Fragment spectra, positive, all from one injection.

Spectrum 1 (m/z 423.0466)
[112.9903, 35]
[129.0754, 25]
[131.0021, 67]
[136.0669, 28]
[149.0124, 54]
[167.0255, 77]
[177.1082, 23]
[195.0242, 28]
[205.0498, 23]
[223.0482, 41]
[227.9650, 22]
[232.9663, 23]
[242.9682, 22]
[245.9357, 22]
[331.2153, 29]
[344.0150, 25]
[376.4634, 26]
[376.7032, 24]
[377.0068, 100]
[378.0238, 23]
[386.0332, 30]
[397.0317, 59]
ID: Mass differences fit CH3NO to 378.0238, C2H6O to 377.0068. RT = 0.9 min

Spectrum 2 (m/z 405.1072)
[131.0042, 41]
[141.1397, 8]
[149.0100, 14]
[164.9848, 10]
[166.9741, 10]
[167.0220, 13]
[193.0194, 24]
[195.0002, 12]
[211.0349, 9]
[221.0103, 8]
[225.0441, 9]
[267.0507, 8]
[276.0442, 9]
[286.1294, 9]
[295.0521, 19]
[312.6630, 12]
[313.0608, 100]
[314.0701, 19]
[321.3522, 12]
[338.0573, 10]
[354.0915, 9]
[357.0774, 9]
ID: Ranked ion formulas (unconfirmed): C14H21N4O8S+, score 0.09. Low-mass fragments fit 141.1397 C8H17N2+. RT = 1.0 min

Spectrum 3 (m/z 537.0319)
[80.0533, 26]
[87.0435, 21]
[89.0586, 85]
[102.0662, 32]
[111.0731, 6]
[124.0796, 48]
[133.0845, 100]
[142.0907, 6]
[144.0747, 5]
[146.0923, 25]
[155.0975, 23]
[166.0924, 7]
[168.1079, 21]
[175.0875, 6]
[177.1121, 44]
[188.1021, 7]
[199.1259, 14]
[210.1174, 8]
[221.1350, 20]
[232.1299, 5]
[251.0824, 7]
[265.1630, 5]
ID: Low-mass fragments fit 89.0586 C4H9O2+, 87.0435 C4H7O2+. Commonly read as 89.0586 (polyethylene glycol unit), though other structures fit. RT = 4.3 min

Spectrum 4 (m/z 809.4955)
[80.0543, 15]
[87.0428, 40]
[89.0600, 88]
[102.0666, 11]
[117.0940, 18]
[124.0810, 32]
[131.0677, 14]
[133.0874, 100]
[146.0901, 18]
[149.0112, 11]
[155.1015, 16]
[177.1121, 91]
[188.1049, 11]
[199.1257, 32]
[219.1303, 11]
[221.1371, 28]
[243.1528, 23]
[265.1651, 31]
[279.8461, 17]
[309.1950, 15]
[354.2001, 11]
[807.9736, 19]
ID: Low-mass fragments fit 89.0600 C4H9O2+, 87.0428 C4H7O2+. Commonly read as 89.0600 (polyethylene glycol unit), though other structures fit. RT = 4.2 min

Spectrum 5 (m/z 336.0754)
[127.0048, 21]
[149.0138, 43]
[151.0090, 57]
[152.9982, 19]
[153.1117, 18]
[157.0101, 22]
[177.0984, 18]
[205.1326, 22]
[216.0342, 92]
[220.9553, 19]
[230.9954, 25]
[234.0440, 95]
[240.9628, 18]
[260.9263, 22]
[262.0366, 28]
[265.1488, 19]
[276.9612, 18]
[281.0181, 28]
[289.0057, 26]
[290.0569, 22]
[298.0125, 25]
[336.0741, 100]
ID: Ranked ion formulas (unconfirmed): C12H18NO8S+, score 0.12. RT = 2.6 min

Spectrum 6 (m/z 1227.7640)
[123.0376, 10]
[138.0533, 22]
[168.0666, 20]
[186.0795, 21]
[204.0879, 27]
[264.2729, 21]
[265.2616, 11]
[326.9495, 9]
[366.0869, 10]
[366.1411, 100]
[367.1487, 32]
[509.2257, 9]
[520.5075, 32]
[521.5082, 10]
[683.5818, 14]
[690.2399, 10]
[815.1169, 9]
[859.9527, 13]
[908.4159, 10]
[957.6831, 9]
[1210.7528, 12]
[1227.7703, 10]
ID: Tentative composition C60H111N2O23+. Likely class: Sphingolipids. RT = 8.2 min.
Peaks:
  1227.7703 = precursor
  366.1411 = C14H24NO10+
  366.0869 = C9H20NO14+
  204.0879 = C8H14NO5+
  168.0666 = C8H10NO3+
Structure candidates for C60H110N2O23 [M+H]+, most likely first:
  Gb4Cer d18:1/16:0, CCCCCCCCCCCCCC=CC(O)C(COC1OC(CO)C(OC2OC(CO)C(OC3OC(CO)C(O)C(OC4OC(CO)C(O)C(O)C4NC(C)=O)C3O)C(O)C2O)C(O)C1O)NC(=O)CCCCCCCCCCCCCCC: 21%
  GA1 d18:1/16:0, CCCCCCCCCCCCCC=CC(O)C(COC1OC(CO)C(OC2OC(CO)C(OC3OC(CO)C(O)C(OC4OC(CO)C(O)C(O)C4O)C3NC(C)=O)C(O)C2O)C(O)C1O)NC(=O)CCCCCCCCCCCCCCC: 9%
  iGb4Cer d18:1/16:0, CCCCCCCCCCCCCC=CC(O)C(COC1OC(CO)C(OC2OC(CO)C(O)C(OC3OC(CO)C(O)C(OC4OC(CO)C(O)C(O)C4NC(C)=O)C3O)C2O)C(O)C1O)NC(=O)CCCCCCCCCCCCCCC: 4%
  Gb4Cer d18:0/16:1, CCCCCCC=CCCCCCCCC(=O)NC(COC1OC(CO)C(OC2OC(CO)C(OC3OC(CO)C(O)C(OC4OC(CO)C(O)C(O)C4NC(C)=O)C3O)C(O)C2O)C(O)C1O)C(O)CCCCCCCCCCCCCCC: 4%
  GA1 d18:0/28:5, CCCCCCC=CCCCCCCCC(=O)NC(COC1OC(CO)C(OC2OC(CO)C(OC3OC(CO)C(O)C(OC4OC(CO)C(O)C(O)C4O)C3NC(C)=O)C(O)C2O)C(O)C1O)C(O)CCCCCCCCCCCCCCC: 4%
  not listed: 58%

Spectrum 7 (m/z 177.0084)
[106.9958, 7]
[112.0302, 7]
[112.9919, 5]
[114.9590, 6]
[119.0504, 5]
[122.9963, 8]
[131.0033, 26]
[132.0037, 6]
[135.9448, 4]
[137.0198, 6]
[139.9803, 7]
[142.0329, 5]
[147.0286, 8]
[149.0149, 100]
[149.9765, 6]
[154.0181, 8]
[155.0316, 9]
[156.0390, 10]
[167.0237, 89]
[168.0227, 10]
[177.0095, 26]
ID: Likely metal adduct ion. RT = 1.5 min

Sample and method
Organism: Homo sapiens
MS platform: impact
Preparation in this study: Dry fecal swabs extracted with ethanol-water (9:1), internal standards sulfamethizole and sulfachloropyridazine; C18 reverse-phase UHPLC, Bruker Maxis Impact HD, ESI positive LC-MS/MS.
Time: day 0
Method: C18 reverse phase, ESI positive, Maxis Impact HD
Material: feces
Extract: ethanol-water (9:1)
Clinical group: healthy
Data set: Malawi Legume Study
Tags: Stool, metabolomics
